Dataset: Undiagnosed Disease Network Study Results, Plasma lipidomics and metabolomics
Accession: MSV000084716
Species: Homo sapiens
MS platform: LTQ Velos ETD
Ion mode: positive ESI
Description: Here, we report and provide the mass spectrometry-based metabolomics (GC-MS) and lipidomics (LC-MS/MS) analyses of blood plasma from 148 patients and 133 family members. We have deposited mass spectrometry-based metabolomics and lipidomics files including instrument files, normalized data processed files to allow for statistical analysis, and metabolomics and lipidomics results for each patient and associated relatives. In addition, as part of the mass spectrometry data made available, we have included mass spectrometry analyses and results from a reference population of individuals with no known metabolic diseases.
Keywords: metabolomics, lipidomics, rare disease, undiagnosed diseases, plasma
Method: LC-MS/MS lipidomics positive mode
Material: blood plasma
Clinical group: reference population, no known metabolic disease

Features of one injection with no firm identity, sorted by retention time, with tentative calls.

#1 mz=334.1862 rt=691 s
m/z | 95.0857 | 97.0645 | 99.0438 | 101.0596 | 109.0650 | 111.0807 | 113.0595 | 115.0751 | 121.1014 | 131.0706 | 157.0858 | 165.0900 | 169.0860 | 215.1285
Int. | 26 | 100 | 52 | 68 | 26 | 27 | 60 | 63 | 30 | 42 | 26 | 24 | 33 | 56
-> Ion formula probably C15H28NO7+. The call may need more than this one scan.
Peak formulas, by exact mass: m/z 95.0857 C7H11+; m/z 97.0645 C6H9O+; m/z 99.0438 C5H7O2+; m/z 101.0596 C5H9O2+; m/z 109.0650 C7H9O+; m/z 111.0807 C7H11O+; m/z 113.0595 C6H9O2+; m/z 115.0751 C6H11O2+; m/z 121.1014 C9H13+; m/z 131.0706 C6H11O3+; m/z 157.0858 C8H13O3+ (loss of C7H15NO4); m/z 169.0860 C9H13O3+ (loss of C6H15NO4); m/z 215.1285 C11H19O4+ (loss of C4H9NO3)

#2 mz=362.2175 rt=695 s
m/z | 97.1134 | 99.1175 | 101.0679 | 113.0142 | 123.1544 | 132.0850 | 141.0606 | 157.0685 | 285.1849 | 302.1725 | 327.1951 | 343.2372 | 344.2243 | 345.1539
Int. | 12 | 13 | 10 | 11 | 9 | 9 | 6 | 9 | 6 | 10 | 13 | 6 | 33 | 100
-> The ion is C17H32NO7+. A better scan would help confirm this.

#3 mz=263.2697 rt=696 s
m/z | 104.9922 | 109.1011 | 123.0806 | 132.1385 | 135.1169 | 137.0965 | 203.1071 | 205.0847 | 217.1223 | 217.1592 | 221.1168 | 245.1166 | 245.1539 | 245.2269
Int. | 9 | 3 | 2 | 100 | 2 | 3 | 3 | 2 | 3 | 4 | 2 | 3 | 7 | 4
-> Ion formula probably C14H35N2O2+.
Peak formulas, by exact mass: m/z 132.1385 C7H18NO+ (loss of C7H17NO)

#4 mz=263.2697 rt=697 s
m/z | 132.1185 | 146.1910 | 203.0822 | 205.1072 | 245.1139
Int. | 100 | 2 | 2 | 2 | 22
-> Ion formula probably C14H35N2O2+. A better scan would help confirm this. Much of the strong signal is not assigned to this ion.

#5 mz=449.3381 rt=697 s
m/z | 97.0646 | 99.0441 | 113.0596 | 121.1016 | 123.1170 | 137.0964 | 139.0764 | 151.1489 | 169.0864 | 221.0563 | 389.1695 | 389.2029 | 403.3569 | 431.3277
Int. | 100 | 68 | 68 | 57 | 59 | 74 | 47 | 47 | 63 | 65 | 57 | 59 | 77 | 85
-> Ion formula probably C26H45N2O4+. A better scan would help confirm this.
Peak formulas, by exact mass: m/z 97.0646 C6H9O+; m/z 99.0441 C5H7O2+; m/z 113.0596 C6H9O2+; m/z 121.1016 C9H13+; m/z 123.1170 C9H15+; m/z 137.0964 C9H13O+; m/z 139.0764 C8H11O2+; m/z 151.1489 C11H19+; m/z 169.0864 C9H13O3+; m/z 431.3277 C26H43N2O3+ (loss of H2O)

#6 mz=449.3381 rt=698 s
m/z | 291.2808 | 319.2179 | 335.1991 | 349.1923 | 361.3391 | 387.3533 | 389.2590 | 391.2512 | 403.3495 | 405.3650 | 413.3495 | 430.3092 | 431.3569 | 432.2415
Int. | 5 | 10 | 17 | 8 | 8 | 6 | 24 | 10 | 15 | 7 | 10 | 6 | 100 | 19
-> Ion formula probably C26H45N2O4+. A better scan would help confirm this.

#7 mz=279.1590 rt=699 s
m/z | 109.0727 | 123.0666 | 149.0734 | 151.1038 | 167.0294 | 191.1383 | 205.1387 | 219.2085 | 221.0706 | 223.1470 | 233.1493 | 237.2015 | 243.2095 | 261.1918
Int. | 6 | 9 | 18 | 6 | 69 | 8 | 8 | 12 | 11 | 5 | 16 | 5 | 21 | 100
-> Ion formula probably C16H23O4+. A better scan would help confirm this. Much of the strong signal is not assigned to this ion.

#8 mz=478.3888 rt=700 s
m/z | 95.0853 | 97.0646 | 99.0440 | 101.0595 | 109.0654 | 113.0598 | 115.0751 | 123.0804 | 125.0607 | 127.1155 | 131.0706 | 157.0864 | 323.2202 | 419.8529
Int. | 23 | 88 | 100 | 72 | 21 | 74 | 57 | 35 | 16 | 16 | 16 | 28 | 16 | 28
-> Ion formula probably C29H52NO4+. A better scan would help confirm this.
Peak formulas, by exact mass: m/z 95.0853 C7H11+; m/z 97.0646 C6H9O+; m/z 99.0440 C5H7O2+; m/z 101.0595 C5H9O2+; m/z 109.0654 C7H9O+; m/z 113.0598 C6H9O2+; m/z 115.0751 C6H11O2+; m/z 123.0804 C8H11O+; m/z 125.0607 C7H9O2+; m/z 131.0706 C6H11O3+; m/z 157.0864 C8H13O3+
Structure candidates for C29H53NO5 [M+H-H2O]+, most likely first: 20% Orlistat, CCCCCCCCCCCC(CC1OC(=O)C1CCCCCC)OC(=O)C(CC(C)C)NC=O; 80% not listed
